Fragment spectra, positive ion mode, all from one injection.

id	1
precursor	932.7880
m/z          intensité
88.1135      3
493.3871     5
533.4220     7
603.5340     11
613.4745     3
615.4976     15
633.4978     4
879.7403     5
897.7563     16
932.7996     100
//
Tentative composition C57H106NO8+. Confidence 0.65. Retention 9.0 min.
Peak formulas, by exact mass: 493.3871 = C30H53O5+ | 533.4220 = C33H57O5+ | 603.5340 = C39H71O4+ | 615.4976 = C39H67O5+ | 633.4978 = C38H67NO6+• | 879.7403 = C57H99O6+ loss of 2 H2O + NH3 | 897.7563 = C57H101O7+ loss of H2O + NH3 | 932.7996 = C57H106NO8+ precursor

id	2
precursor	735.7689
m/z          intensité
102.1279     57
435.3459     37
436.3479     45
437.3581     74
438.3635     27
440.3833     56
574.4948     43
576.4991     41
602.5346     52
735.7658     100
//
By mass alone: 102.1279 C6H16N+. Retention 9.1 min.

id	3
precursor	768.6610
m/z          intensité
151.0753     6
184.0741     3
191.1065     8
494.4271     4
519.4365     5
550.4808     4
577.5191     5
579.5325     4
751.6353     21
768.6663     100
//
Tentative composition C53H86NO2+. This scan alone may not settle the call. Confidence 0.77. Retention 9.6 min.
Peak formulas, by exact mass: 151.0753 = C9H11O2+ | 191.1065 = C12H15O2+ | 577.5191 = C40H67NO+• | 751.6353 = C53H83O2+ loss of NH3 | 768.6663 = C53H86NO2+ precursor

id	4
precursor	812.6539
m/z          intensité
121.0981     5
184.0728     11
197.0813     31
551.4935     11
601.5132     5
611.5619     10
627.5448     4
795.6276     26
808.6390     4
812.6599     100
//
Losses from the precursor: NH3 to 795.6276. Retention 9.6 min.

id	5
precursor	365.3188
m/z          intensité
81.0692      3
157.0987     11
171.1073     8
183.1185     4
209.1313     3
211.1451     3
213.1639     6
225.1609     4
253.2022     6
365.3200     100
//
Tentative composition C27H41+. This spectrum alone may not be enough to confirm it. Retention 9.6 min.

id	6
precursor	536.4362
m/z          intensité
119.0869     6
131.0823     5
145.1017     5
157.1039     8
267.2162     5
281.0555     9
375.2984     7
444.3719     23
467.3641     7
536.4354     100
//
By mass alone: 145.1017 C11H13+. Retention 9.8 min.

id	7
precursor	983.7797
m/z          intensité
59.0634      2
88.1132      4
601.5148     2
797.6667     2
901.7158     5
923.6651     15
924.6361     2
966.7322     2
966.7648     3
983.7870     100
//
Tentative composition C63H103N2O6+. Another ion of the same compound would help confirm this. Retention 9.9 min.

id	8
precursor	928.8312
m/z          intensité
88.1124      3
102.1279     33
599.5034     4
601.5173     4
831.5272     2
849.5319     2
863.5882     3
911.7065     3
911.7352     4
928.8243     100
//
By mass alone: 102.1279 C6H16N+, 88.1124 C5H14N+. Retention 10.1 min.

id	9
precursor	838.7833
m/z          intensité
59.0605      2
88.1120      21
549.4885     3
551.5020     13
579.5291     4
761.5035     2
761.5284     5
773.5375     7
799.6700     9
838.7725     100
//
Tentative composition C52H104NO6+. Likely class: Glycerolipids. This scan alone may not settle the call. Confidence 0.79. Retention 10.1 min.
Peak formulas, by exact mass: 551.5020 = C35H67O4+

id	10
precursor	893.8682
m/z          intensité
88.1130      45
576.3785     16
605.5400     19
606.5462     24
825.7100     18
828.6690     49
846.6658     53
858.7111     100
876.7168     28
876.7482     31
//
By mass alone: 88.1130 C5H14N+. Retention 10.1 min.

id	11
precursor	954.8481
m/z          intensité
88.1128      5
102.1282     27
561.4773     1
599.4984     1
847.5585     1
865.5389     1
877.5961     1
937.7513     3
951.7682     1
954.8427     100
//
Tentative composition C61H112NO6+. This scan alone may not settle the call. Confidence 0.79. Retention 10.1 min.

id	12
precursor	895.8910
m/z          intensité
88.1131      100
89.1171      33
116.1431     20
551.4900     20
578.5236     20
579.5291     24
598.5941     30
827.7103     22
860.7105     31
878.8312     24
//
By mass alone: 116.1431 C7H18N+, 88.1131 C5H14N+. Retention 10.3 min.

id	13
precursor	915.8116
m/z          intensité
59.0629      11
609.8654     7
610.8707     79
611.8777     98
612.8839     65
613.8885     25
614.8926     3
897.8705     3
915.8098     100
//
Tentative composition C57H107N2O6+. Another ion of the same compound would help confirm this. Much of the strong signal is not assigned to this ion. Retention 10.5 min.

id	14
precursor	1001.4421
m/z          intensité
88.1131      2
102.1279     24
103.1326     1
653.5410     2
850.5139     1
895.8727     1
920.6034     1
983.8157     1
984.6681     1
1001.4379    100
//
By mass alone: 102.1279 C6H16N+, 88.1131 C5H14N+. Retention 10.5 min.

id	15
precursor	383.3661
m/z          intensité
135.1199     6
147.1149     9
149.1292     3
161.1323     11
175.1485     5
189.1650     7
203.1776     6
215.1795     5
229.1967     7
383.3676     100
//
The ion is C28H47+. Retention 10.9 min.

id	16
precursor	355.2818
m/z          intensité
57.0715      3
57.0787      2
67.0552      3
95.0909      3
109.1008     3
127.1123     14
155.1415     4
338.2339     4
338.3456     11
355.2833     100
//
Tentative composition C21H39O4+. May be an in-source fragment. Retention 11.1 min.

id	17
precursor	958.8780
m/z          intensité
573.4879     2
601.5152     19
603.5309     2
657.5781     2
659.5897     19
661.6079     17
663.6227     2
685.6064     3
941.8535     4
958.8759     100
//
The ion is C61H116NO6+. Retention 11.2 min.

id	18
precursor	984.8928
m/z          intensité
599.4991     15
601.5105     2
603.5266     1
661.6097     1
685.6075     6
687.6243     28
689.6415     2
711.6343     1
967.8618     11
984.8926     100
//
The ion is C63H118NO6+. Retention 11.2 min.

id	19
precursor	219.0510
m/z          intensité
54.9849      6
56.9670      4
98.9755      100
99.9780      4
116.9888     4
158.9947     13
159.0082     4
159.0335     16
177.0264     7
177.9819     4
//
Reads as metal adduct ion. Confidence 0.60. Retention 11.2 min.

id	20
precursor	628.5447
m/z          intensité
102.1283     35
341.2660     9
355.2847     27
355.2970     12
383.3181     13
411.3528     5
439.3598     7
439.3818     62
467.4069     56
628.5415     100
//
By mass alone: 102.1283 C6H16N+. Retention 11.2 min.

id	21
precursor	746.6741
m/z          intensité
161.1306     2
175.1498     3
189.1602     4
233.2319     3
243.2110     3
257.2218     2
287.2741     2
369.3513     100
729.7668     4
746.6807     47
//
Probably CE 24:4, C51H84O2, as [M+NH4]+. Confidence 0.73. Retention 11.2 min.
Peak formulas, by exact mass: 369.3513 = C27H45+ | 746.6807 = C51H88NO2+ precursor

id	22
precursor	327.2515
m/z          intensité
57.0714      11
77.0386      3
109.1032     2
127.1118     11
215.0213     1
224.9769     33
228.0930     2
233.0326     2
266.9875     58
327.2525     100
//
Tentative composition C19H35O4+. May be an in-source fragment. Retention 11.4 min.

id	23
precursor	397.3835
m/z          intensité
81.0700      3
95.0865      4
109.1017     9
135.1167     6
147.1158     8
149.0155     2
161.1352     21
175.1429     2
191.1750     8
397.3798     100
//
By mass alone: 135.1167 C10H15+, 109.1017 C8H13+, 95.0865 C7H11+, 81.0700 C6H9+. Retention 11.4 min.

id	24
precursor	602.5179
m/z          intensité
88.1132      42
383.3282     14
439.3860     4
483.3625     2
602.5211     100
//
Tentative composition C35H70NO6+. The selected precursor is its M+2 isotope peak. Retention 11.4 min.

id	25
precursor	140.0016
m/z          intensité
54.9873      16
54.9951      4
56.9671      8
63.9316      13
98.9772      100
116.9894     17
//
Reads as inorganic or metal-containing ion. Confidence 0.80. Retention 11.6 min.

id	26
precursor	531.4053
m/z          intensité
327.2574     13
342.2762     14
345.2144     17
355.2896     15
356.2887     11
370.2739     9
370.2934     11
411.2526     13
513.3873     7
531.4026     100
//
Unknown. Retention 11.6 min.

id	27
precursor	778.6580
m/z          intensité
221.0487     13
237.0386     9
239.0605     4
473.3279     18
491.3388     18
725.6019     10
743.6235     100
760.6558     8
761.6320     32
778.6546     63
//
Losses from the precursor: NH3 to 761.6320, H2O + NH3 to 743.6235. Retention 11.6 min.

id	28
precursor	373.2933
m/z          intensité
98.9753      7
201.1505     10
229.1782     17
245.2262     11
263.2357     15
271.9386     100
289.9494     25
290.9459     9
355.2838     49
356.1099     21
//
Tentative composition C21H41O5+. Retention 12.4 min.

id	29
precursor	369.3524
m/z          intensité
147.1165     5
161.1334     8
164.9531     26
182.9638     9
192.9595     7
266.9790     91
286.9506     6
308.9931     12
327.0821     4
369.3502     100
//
By mass alone: 161.1334 C12H17+, 147.1165 C11H15+. Retention 13.5 min.

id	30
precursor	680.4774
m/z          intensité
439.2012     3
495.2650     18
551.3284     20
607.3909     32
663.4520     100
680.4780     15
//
[M+NH4]+ of C42H63O4P; probably Tris(2,4-di-tert-butylphenyl)phosphate, CC(C)(C)c1ccc(OP(=O)(Oc2ccc(C(C)(C)C)cc2C(C)(C)C)Oc2ccc(C(C)(C)C)cc2C(C)(C)C)c(C(C)(C)C)c1 or a near isomer. Likely class: Organic phosphoric acids and derivatives. Confidence 0.78. Retention 13.6 min.
Possible structures for C42H63O4P [M+NH4]+ (probability): Tris(2,4-di-tert-butylphenyl)phosphate, CC(C)(C)c1ccc(OP(=O)(Oc2ccc(C(C)(C)C)cc2C(C)(C)C)Oc2ccc(C(C)(C)C)cc2C(C)(C)C)c(C(C)(C)C)c1: 0.36 | tris(3,5-ditert-butylphenyl) phosphate, CC(C)(C)c1cc(OP(=O)(Oc2cc(C(C)(C)C)cc(C(C)(C)C)c2)Oc2cc(C(C)(C)C)cc(C(C)(C)C)c2)cc(C(C)(C)C)c1: 0.04 | not listed: 0.60
Peak formulas, by exact mass: 495.2650 = C30H40O4P+ | 551.3284 = C34H48O4P+ | 607.3909 = C38H56O4P+ loss of C4H11N | 663.4520 = C42H64O4P+ loss of NH3 | 680.4780 = C42H67NO4P+ precursor

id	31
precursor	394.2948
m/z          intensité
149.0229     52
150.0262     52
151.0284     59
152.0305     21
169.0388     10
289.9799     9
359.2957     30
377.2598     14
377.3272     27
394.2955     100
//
No annotation. Retention 14.0 min.

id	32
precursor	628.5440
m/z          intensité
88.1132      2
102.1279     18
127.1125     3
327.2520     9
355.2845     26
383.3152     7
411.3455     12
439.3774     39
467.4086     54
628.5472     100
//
By mass alone: 102.1279 C6H16N+. Tentative formulas, best first: C37H75NO4P+ 0.13. Retention 14.3 min.

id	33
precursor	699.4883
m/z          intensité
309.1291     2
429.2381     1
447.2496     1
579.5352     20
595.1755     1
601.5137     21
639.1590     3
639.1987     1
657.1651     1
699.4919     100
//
C37H73NaO8P+; most likely C37H73O8P as [M+Na]+. No structure assigned. Likely class: Glycerophospholipids. Confidence 0.80. Retention 15.2 min.
Peak formulas, by exact mass: 579.5352 = C35H72NaO4+ | 601.5137 = C37H70NaO4+ loss of H3PO4 | 699.4919 = C37H73NaO8P+ precursor

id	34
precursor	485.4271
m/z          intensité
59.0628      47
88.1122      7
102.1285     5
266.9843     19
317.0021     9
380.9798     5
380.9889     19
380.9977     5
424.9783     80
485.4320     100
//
By mass alone: 102.1285 C6H16N+, 88.1122 C5H14N+. Retention 15.5 min.

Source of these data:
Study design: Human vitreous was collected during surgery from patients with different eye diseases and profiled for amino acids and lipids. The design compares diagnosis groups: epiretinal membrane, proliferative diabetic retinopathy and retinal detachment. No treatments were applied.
Method: positive mode
Run type: pooled QC
Data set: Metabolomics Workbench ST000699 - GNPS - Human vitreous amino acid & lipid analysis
